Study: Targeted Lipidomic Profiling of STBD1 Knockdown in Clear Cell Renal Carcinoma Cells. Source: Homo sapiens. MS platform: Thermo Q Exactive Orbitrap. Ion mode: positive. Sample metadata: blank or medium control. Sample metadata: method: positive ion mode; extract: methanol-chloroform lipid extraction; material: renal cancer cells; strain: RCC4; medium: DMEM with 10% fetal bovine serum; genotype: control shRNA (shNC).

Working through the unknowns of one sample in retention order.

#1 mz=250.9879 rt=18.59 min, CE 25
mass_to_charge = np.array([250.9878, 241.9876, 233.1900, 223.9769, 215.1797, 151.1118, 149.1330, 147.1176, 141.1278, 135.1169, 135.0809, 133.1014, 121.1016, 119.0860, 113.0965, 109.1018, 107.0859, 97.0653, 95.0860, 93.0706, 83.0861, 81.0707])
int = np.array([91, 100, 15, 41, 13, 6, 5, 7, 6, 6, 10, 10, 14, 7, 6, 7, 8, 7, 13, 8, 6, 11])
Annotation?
Precursor loses HCN to 223.9769. The spectrum may be mixed.

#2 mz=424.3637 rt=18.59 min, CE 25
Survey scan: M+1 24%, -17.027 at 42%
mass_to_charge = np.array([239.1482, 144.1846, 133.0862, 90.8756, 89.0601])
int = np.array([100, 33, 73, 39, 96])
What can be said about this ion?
Best ion formula, uncertain: C22H50NO6+.

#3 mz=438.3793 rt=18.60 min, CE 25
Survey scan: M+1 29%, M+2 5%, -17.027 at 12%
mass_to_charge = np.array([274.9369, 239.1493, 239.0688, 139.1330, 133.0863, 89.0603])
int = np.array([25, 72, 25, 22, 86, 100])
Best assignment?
Ion C23H52NO6+, likely [M+NH4]+ of C23H48O6; structure open. Likely class: Organooxygen compounds. Confidence 0.86.
Possible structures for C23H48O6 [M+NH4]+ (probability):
2-[2-[2-[2-(2-tridecoxyethoxy)ethoxy]ethoxy]ethoxy]ethanol, CCCCCCCCCCCCCOCCOCCOCCOCCOCCO 0.13
CCCCCCCCCCCC(C)OCCOCCOCCOCCOCCO (in silico) 0.08
CCCCCCCC(CCCCC)OCCOCCOCCOCCOCCO 0.03
not listed 0.76

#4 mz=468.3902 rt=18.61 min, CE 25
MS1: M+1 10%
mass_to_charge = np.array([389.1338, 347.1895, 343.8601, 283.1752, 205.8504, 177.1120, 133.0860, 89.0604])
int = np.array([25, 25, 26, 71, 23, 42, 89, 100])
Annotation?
Ion C24H54NO7+, likely [M+NH4]+ of C24H50O7; structure open. Confidence 0.75.
Possible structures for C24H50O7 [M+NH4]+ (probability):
Hexaethylene glycol monododecyl ether, CCCCCCCCCCCCOCCOCCOCCOCCOCCOCCO 0.14
CCCCCCCCCCC(C)OCCOCCOCCOCCOCCOCCO (in silico) 0.10
CC(C)CC(C)CC(CC(C)C)OCCOCCOCCOCCOCCOCCO 0.05
not listed 0.71

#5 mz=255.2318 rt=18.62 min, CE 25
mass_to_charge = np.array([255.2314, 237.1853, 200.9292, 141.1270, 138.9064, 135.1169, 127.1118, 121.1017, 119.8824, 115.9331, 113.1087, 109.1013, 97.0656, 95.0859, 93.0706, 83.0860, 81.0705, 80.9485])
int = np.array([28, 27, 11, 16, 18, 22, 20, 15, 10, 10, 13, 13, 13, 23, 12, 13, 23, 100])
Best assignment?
Composition C16H31O2+; not identified further. The spectrum may be mixed.

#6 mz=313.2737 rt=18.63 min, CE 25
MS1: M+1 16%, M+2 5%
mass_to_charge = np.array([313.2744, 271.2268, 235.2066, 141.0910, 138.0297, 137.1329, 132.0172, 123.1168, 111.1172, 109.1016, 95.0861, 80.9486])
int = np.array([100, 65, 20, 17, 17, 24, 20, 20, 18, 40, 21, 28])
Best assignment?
Precursor loses C3H6 to 271.2268. Best ion formula, uncertain: C19H37O3+. Confidence 0.77.
Possible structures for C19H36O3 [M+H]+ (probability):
Glycidyl Palmitate, CCCCCCCCCCCCCCCC(=O)OCC1CO1 0.09
Methyl 3-oxooctadecanoate, CCCCCCCCCCCCCCCC(=O)CC(=O)OC 0.04
propyl 3-oxohexadecanoate, CCCCCCCCCCCCCC(=O)CC(=O)OCCC 0.03
Methyl 11-[(2S,3R)-3-pentyloxiran-2-yl]undecanoate, CCCCCC1OC1CCCCCCCCCCC(=O)OC 0.03
not listed 0.81

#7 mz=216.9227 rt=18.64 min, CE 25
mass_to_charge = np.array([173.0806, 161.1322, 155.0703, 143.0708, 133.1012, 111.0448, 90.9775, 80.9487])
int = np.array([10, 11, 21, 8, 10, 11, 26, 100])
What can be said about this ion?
Reads as salt cluster ion (C2H2O4ClNa4+). Confidence 0.97.

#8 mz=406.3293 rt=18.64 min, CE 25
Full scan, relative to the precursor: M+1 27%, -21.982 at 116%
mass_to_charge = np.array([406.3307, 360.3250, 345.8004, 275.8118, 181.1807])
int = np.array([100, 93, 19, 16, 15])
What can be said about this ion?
Precursor loses CH2O2 to 360.3250. Best ion formula, uncertain: C23H45NNaO3+. Confidence 0.81.
Possible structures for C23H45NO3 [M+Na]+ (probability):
11-(dodecanoylamino)undecanoic acid, CCCCCCCCCCCC(=O)NCCCCCCCCCCC(=O)O 0.07
Serinolamide A, CCCCCCCCCCCCCC=CCCC(=O)N(C)C(CO)COC 0.04
not listed 0.89

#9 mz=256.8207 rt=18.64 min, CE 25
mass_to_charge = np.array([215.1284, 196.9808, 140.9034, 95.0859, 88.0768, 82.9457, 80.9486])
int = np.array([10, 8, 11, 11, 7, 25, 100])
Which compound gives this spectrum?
Reads as inorganic or metal-containing ion. Confidence 0.80.

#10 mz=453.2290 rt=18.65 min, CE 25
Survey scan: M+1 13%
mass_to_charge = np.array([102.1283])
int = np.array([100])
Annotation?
Low-mass fragments fit 102.1283 C6H16N+. Tentative formulas, best first: C28H29N4O2+ (77% of fragment height).

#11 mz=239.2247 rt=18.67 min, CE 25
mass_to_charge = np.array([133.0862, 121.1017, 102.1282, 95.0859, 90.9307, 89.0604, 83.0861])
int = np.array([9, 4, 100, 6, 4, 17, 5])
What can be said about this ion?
Low-mass fragments fit 102.1282 C6H16N+. The spectrum may be mixed.

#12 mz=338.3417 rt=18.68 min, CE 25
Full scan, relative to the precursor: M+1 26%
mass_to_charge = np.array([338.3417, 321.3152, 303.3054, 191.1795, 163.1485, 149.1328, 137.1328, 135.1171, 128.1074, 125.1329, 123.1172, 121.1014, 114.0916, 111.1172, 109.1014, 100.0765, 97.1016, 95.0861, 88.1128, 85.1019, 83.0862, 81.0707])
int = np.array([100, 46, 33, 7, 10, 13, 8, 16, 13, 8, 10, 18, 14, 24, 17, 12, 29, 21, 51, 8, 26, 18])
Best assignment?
Precursor loses H2O + NH3 to 303.3054. Ion C22H44NO+, likely [M+H]+ of C22H43NO; structure open. Confidence 0.95.

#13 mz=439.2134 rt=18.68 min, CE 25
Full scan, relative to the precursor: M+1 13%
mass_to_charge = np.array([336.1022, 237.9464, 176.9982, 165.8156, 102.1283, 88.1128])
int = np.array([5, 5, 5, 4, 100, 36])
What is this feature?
Low-mass fragments fit 102.1283 C6H16N+, 88.1128 C5H14N+.

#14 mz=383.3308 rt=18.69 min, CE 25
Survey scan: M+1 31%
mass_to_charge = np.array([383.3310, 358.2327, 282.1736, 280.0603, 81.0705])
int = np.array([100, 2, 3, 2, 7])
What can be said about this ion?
Best ion formula, uncertain: C27H43O+.

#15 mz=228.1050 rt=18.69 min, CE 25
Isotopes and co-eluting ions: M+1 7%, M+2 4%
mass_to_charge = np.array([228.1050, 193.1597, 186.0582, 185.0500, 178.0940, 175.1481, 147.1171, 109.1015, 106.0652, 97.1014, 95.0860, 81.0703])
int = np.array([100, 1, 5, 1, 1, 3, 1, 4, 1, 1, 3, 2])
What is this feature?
Precursor loses C3H6 to 186.0582. Low-mass fragments fit 147.1171 C11H15+, 109.1015 C8H13+, 106.0652 C7H8N+, 97.1014 C7H13+, 95.0860 C7H11+, 81.0703 C6H9+.
